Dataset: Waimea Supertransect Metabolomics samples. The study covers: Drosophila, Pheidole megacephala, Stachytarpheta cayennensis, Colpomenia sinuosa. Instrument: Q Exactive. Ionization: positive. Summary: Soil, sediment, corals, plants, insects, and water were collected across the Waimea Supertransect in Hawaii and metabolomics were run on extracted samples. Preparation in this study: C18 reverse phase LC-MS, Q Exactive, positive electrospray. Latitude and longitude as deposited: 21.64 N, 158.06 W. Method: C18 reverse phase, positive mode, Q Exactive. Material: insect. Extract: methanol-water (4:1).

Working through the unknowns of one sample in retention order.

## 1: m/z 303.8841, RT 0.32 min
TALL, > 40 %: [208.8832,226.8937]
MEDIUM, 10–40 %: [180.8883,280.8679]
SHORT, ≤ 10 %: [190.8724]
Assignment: Reads as inorganic or metal-containing ion.

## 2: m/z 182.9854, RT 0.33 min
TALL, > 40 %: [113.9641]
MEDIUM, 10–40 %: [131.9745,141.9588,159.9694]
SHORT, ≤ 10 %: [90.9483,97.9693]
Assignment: Reads as inorganic or metal-containing ion.

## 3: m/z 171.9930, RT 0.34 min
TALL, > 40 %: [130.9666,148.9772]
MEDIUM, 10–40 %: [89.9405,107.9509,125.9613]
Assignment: Reads as inorganic or metal-containing ion.

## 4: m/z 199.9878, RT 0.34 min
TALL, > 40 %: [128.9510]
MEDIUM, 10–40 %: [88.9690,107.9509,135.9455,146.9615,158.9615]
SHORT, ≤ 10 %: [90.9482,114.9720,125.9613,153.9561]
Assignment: Reads as inorganic or metal-containing ion.

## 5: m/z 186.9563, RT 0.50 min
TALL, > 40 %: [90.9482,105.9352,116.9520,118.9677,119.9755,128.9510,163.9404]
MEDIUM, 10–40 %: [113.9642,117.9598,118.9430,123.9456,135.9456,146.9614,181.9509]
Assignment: Reads as inorganic or metal-containing ion.

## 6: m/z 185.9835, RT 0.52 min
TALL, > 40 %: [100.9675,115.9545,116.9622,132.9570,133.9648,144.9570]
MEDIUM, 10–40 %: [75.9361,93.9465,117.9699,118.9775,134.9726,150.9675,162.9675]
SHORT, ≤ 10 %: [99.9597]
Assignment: Reads as inorganic or metal-containing ion.

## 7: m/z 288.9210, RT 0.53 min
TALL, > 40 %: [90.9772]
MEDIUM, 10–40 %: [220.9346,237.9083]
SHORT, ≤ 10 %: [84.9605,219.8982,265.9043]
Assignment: Reads as inorganic or metal-containing ion.

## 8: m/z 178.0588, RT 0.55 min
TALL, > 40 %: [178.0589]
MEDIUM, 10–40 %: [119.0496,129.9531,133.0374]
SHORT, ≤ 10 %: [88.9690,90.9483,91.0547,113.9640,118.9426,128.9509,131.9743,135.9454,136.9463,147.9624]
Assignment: Precursor loses CH3NO to 133.0374. Likely histidine, NC(Cc1c[nH]cn1)C(=O)O (C6H9N3O2, [M+Na]+).

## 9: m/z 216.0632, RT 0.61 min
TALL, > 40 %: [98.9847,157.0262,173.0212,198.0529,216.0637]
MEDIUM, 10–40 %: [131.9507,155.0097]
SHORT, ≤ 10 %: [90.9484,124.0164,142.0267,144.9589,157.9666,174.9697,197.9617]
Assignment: Precursor loses H2O to 198.0529. Likely glycerol-3-phosphoethanolamine, NCCOP(=O)(O)OCC(O)CO (C5H14NO6P, [M+H]+).
Possible structures for C5H14NO6P [M+H]+ (probability): glycerol-3-phosphoethanolamine, NCCOP(=O)(O)OCC(O)CO 0.89 | not listed 0.11

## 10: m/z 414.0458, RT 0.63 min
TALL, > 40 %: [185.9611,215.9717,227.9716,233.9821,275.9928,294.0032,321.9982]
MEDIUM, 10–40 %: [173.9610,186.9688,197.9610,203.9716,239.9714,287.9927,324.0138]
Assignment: Reads as inorganic or metal-containing ion.

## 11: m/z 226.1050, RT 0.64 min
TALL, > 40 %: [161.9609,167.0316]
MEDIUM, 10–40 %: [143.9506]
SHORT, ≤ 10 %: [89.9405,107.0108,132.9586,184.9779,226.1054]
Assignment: Precursor loses C3H9N to 167.0316. Composition C9H17NNaO4+; not identified further. This ion alone may not settle the call. Much of the strong signal is not assigned to this ion.

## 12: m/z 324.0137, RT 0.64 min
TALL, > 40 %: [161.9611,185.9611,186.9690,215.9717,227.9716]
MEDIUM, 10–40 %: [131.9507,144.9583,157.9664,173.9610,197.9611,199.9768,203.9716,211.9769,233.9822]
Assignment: Reads as inorganic or metal-containing ion.

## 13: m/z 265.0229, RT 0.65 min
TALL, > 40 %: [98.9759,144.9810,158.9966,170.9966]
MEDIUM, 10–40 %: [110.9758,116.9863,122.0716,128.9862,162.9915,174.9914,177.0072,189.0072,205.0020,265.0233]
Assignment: Reads as calcium adduct ion (CaC7H13O8+).

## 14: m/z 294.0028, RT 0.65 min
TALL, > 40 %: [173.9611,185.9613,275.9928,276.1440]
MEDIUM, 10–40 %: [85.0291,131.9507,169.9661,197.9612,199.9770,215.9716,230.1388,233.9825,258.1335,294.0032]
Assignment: Reads as inorganic or metal-containing ion.

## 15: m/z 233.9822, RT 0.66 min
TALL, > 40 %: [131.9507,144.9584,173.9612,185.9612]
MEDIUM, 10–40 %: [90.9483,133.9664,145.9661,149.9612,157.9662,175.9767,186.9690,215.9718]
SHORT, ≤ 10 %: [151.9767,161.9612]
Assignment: Reads as inorganic or metal-containing ion.

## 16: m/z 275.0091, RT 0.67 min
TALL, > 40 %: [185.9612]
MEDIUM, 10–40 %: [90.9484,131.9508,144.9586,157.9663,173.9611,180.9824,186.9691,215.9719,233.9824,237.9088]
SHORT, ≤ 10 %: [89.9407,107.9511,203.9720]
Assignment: Reads as inorganic or metal-containing ion.

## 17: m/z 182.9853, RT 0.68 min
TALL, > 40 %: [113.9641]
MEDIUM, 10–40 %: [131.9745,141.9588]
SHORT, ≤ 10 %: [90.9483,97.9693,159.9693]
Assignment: Reads as inorganic or metal-containing ion.

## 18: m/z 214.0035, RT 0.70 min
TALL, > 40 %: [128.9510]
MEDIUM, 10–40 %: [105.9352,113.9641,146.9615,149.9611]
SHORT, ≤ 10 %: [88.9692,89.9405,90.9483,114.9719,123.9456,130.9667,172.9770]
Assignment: Reads as inorganic or metal-containing ion.

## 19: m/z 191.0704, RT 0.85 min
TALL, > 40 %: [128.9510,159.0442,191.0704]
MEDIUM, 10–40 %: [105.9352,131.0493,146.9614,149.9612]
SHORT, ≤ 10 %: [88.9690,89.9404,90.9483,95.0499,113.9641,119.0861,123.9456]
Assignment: Precursor loses CH4O to 159.0442, C2H4O2 to 131.0493. Composition C11H11O3+; not identified further.

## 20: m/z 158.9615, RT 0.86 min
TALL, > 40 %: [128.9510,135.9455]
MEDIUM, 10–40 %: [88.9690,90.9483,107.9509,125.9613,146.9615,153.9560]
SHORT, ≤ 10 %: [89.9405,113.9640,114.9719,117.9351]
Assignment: Reads as inorganic or metal-containing ion.

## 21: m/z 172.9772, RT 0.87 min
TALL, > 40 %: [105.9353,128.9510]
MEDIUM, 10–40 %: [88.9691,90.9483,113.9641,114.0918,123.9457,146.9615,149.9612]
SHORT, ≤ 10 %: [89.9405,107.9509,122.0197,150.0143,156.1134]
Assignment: Reads as inorganic or metal-containing ion.

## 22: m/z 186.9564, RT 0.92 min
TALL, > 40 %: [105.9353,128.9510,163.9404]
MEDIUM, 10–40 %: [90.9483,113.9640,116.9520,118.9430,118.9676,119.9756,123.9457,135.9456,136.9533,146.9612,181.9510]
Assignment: Reads as inorganic or metal-containing ion.

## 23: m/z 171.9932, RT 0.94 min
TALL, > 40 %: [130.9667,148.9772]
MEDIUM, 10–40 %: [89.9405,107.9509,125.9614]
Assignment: Reads as inorganic or metal-containing ion.

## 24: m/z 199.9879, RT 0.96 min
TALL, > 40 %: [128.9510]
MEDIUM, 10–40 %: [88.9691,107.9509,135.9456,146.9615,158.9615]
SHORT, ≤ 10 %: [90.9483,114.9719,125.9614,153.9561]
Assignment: Reads as inorganic or metal-containing ion.

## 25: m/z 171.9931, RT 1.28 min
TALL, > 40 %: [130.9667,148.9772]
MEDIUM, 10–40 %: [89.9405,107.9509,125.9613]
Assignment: Reads as inorganic or metal-containing ion.

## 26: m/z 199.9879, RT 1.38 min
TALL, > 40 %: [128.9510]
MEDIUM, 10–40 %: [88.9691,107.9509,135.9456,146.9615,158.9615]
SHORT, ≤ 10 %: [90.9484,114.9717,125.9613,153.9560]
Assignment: Reads as inorganic or metal-containing ion.

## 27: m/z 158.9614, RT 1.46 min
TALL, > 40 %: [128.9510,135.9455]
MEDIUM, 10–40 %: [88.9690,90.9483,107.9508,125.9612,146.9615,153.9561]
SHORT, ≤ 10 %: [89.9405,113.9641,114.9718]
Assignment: Reads as inorganic or metal-containing ion.

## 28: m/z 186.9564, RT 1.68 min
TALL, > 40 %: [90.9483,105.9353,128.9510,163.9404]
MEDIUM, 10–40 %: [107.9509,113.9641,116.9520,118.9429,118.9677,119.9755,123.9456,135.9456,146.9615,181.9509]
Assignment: Reads as inorganic or metal-containing ion.

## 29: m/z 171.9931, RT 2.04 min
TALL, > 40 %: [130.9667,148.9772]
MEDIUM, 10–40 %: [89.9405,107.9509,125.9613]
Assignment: Reads as inorganic or metal-containing ion.
